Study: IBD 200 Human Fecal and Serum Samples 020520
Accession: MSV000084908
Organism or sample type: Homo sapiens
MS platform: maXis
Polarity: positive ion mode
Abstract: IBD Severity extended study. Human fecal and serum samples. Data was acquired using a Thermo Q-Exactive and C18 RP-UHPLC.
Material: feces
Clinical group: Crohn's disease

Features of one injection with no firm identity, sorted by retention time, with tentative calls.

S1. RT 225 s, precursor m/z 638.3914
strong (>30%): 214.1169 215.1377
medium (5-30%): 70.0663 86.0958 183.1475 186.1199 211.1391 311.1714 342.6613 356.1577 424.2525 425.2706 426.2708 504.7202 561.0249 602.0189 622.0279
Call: Likely formula C30H51N7O8 ([M+H]+, ion C30H52N7O8+). Class: Polypeptides.
Peaks: 356.1577 C14H22N5O6+; 215.1377 C10H19N2O3+; 211.1391 C6H19N4O4+; 86.0958 C5H12N+; 70.0663 C4H8N+

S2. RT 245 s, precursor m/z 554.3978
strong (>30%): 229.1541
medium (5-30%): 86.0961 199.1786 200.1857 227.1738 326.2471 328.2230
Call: Likely formula C28H51N5O6 ([M+H]+, ion C28H52N5O6+). Class: Polypeptides. A better scan would help confirm this.
Peaks: 328.2230 C16H30N3O4+; 326.2471 C17H32N3O3+; 229.1541 C11H21N2O3+; 227.1738 C12H23N2O2+; 200.1857 C9H22N5+; 86.0961 C5H12N+

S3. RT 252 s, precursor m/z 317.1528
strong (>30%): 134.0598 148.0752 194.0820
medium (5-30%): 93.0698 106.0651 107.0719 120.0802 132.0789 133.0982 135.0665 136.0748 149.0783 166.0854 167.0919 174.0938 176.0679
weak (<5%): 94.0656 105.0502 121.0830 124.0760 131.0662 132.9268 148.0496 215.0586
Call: Likely formula C17H20N2O4 ([M+H]+, ion C17H21N2O4+).
Peaks: 194.0820 C10H12NO3+; 166.0854 C9H12NO2+; 148.0752 C9H10NO+; 136.0748 C8H10NO+; 135.0665 C5H11O4+; 134.0598 C8H8NO+; 133.0982 C5H13N2O2+; 132.0789 C9H10N+; 124.0760 C7H10NO+; 120.0802 C8H10N+; 107.0719 C4H11O3+; 106.0651 C7H8N+; 94.0656 C6H8N+; 93.0698 C7H9+
Structure candidates for C17H20N2O4 [M+H]+, most likely first: 13% Cc1c(C=O)[nH]c(Cc2[nH]c(C=O)c(C)c2CCC(=O)O)c1C (in silico); 3% Cc1c(C=O)[nH]c(Cc2[nH]c(C=O)c(CCC(=O)O)c2C)c1C (in silico); 84% not listed

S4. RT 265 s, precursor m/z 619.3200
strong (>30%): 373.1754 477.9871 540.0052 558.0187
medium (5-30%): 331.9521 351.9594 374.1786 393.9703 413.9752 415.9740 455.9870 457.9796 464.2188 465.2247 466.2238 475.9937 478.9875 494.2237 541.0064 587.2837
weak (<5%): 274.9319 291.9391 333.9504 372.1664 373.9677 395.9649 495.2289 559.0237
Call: Likely formula C34H42N4O7 ([M+H]+, ion C34H43N4O7+). Some main peaks are unassigned, so the spectrum may be mixed.

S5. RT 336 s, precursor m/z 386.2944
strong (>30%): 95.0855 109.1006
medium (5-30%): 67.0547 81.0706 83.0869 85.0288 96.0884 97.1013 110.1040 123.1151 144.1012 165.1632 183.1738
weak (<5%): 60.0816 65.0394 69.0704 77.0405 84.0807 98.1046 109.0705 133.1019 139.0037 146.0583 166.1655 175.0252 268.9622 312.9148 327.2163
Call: Likely formula C21H39NO5 ([M+H]+, ion C21H40NO5+).
Peaks: 327.2163 C18H31O5+; 183.1738 C12H23O+; 165.1632 C12H21+; 144.1012 C7H14NO2+; 123.1151 C9H15+; 109.1006 C8H13+; 97.1013 C7H13+; 95.0855 C7H11+; 85.0288 C4H5O2+; 83.0869 C6H11+; 81.0706 C6H9+; 69.0704 C5H9+; 67.0547 C5H7+

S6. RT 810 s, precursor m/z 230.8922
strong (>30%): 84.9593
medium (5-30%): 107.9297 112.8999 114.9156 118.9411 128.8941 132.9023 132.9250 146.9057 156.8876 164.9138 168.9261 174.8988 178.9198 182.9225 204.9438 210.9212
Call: Likely inorganic or metal-containing ion.
